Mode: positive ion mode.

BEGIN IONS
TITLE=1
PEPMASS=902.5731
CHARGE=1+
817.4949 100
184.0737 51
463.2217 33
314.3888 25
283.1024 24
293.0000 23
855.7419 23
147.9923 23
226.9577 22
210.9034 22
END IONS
Tentative composition C47H85NO13P+. This ion alone may not settle the call. Eluted at 47.2 min.

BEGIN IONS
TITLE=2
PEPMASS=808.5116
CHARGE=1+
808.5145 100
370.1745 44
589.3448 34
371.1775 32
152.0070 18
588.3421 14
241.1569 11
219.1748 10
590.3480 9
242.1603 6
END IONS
Tentative composition C48H69N3NaO6+. What was isolated is the M+2 isotope of that ion. Eluted at 45.8 min.

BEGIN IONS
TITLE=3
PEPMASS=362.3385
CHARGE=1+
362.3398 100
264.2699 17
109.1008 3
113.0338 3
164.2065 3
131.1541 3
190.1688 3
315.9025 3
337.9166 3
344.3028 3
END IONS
By mass alone: 131.1541 C7H19N2+, 109.1008 C8H13+. No confident formula. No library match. Eluted at 46.5 min.

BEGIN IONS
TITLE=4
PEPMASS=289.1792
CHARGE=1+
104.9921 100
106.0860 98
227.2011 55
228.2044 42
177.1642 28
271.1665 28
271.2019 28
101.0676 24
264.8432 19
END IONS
Ion formula C18H25O3+; adduct and structure open. This scan alone may not settle the call. Eluted at 46.4 min.

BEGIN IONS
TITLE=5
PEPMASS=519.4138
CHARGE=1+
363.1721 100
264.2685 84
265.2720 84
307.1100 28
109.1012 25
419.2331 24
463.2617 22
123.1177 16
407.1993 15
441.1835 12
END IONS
Tentative composition C31H55N2O4+. This scan alone may not settle the call. Eluted at 47.3 min.

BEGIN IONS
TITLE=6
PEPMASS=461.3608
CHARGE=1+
149.0235 100 C8H5O3+
167.0340 9 C8H7O4+
123.1170 2
395.3675 1
255.1227 1
443.3317 1
99.1169 1
95.0855 1
341.3006 1
303.1589 1
END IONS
Tentatively 1-O-decyl 2-O-(9-methyldecyl) benzene-1,2-dicarboxylate, CCCCCCCCCCOC(=O)c1ccccc1C(=O)OCCCCCCCCC(C)C or a related isomer (C29H48O4, [M+H]+). Eluted at 47.1 min.
Candidates for C29H48O4 [M+H]+, with the chance of each: 1-O-decyl 2-O-undecyl benzene-1,2-dicarboxylate, CCCCCCCCCCCOC(=O)c1ccccc1C(=O)OCCCCCCCCCC (25%); CCCCCCCCCCCCCCOC(=O)c1ccccc1C(=O)OC(C(C)C)C(C)C (4%); 2-O-heptan-2-yl 1-O-tetradecyl benzene-1,2-dicarboxylate, CCCCCCCCCCCCCCOC(=O)c1ccccc1C(=O)OC(C)CCCCC (3%); 1-O-decyl 2-O-(9-methyldecyl) benzene-1,2-dicarboxylate, CCCCCCCCCCOC(=O)c1ccccc1C(=O)OCCCCCCCCC(C)C (3%); none of these (65%)

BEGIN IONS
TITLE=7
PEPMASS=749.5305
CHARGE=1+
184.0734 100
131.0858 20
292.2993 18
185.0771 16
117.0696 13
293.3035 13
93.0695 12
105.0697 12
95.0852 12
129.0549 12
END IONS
By mass alone: 131.0858 C10H11+, 129.0549 C6H9O3+, 117.0696 C9H9+, 105.0697 C8H9+, 95.0852 C7H11+, 93.0695 C7H9+. No confident formula. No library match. Eluted at 47.0 min.

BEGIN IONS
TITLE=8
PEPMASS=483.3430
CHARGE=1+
483.3437 100 precursor
329.1724 19 C18H26NaO4+
343.1881 16 C19H28NaO4+
267.2686 9 C18H35O+
171.0051 6
211.2060 5 C14H27O+
189.0159 4 C8H6NaO4+
95.0854 3 C7H11+
239.2367 2 C16H31O+
109.1011 2 C8H13+
END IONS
Tentatively 2-O-(8-methylnonyl) 1-O-undecyl benzene-1,2-dicarboxylate, CCCCCCCCCCCOC(=O)c1ccccc1C(=O)OCCCCCCCC(C)C or a related isomer (C29H48O4, [M+Na]+). Likely class: Benzene and substituted derivatives. Eluted at 47.4 min.
Candidates for C29H48O4 [M+Na]+, with the chance of each: 1-O-decyl 2-O-undecyl benzene-1,2-dicarboxylate, CCCCCCCCCCCOC(=O)c1ccccc1C(=O)OCCCCCCCCCC (27%); 1-O-decyl 2-O-(9-methyldecyl) benzene-1,2-dicarboxylate, CCCCCCCCCCOC(=O)c1ccccc1C(=O)OCCCCCCCCC(C)C (10%); CC(C)CCCCCCCCOC(=O)c1ccccc1C(=O)OCCCCCCCC(C)C (7%); 2-O-(8-methylnonyl) 1-O-undecyl benzene-1,2-dicarboxylate, CCCCCCCCCCCOC(=O)c1ccccc1C(=O)OCCCCCCCC(C)C (5%); none of these (51%)

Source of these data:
Species: Homo sapiens
Acquired on: LTQ Orbitrap Velos
Study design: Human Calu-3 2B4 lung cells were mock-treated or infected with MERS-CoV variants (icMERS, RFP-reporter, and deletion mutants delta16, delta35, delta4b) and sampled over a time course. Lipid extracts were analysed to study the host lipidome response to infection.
Time: 12 hours
Method: lipidomics, positive mode
Treatment: MERS-CoV delta4b mutant infection
Material: Calu-3 2B4 cells
Project: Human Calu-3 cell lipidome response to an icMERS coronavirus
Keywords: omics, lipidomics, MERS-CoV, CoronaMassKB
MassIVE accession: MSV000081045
